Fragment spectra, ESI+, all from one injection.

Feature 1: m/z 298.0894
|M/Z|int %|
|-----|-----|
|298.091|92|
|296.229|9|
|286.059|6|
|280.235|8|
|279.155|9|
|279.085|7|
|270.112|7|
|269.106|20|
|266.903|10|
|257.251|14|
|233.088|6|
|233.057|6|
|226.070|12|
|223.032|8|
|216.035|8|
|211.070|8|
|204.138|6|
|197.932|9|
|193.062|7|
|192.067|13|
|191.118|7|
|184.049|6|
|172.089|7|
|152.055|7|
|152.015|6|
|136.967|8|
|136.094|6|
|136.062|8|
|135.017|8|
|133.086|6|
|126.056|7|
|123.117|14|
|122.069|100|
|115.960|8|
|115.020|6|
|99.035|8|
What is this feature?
Ion formula probably C11H17NNaO7+. Another ion of the same compound would help confirm this. (p = 0.77). Observed at 36 s.
Peaks: m/z 123.117 C9H15+ | m/z 133.086 C6H13O3+ | m/z 152.055 C4H10NO5+ | m/z 226.070 C10H12NO5+ | m/z 298.091 precursor

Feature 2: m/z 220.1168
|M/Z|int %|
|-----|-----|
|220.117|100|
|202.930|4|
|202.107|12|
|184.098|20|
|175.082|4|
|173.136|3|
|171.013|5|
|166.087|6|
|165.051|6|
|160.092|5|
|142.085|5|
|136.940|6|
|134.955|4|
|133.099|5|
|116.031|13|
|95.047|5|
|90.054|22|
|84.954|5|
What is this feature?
Ion formula probably C9H18NO5+. Observed at 48 s.

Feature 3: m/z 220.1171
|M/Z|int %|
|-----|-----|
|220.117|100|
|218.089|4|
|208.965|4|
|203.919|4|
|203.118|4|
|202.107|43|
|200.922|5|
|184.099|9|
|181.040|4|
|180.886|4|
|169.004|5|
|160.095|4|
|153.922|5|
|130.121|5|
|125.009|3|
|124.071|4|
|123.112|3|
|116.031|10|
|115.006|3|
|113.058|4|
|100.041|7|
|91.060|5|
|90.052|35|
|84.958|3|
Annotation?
Tentatively pantothenic acid, CC(C)(CO)C(O)C(=O)NCCC(=O)O or a related isomer (C9H17NO5, [M+H]+). Observed at 49 s.

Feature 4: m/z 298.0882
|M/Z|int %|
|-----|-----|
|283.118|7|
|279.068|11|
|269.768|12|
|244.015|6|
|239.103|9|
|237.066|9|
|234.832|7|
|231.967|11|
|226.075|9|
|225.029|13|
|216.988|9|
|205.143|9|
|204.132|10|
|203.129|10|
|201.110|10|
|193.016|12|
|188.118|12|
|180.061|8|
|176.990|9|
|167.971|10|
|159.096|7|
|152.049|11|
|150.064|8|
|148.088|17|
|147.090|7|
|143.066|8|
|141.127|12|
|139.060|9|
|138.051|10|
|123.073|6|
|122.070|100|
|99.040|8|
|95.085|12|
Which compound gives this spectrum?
Ion formula probably C11H17NNaO7+. Another ion of the same compound would help confirm this. (p = 0.61). Observed at 35 s.
Peaks: m/z 95.085 C7H11+ | m/z 139.060 C4H11O5+ | m/z 141.127 C9H17O+ | m/z 148.088 C10H12O+• | m/z 152.049 C11H6N+

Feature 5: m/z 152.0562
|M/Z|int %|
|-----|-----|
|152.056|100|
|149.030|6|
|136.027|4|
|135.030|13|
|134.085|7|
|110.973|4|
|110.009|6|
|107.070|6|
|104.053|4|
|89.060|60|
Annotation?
Composition C5H6N5O+; not identified further. A better scan would help confirm this. Observed at 31 s.

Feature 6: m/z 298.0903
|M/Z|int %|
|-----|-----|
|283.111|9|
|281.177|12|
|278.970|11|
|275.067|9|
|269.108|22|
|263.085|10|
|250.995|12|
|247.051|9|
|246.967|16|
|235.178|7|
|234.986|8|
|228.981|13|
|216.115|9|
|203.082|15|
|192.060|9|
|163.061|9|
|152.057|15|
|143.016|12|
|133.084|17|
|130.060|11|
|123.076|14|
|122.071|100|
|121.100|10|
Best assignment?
Ion formula probably C11H17NNaO7+. Another ion of the same compound would help confirm this. Observed at 33 s.

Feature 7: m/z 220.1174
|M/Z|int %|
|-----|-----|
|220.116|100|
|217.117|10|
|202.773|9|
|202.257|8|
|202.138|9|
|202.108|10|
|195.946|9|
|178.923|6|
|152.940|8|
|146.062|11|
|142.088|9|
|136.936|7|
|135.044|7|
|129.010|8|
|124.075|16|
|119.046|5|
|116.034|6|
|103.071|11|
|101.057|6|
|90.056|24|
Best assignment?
C9H18NO5+; most likely C9H17NO5 as [M+H]+. No structure assigned. Observed at 48 s.

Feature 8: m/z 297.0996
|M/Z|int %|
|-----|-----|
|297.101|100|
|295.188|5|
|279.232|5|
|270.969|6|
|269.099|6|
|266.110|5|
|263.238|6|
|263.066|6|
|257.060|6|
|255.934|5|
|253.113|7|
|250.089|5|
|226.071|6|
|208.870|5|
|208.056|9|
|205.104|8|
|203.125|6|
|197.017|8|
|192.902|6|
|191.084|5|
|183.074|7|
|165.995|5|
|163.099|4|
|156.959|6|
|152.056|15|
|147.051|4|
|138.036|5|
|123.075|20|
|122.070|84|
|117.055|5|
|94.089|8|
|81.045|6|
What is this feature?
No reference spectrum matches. No confident formula. Fragments with one fitting formula: 117.055 C5H9O3+, 81.045 C4H5N2+. Observed at 38 s.

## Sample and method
Sample origin: Homo sapiens
Mass spectrometer: maXis impact HD
Sample: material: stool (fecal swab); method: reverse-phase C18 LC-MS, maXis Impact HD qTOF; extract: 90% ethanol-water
Dataset: American Gut Phase 1 - Metabolomics
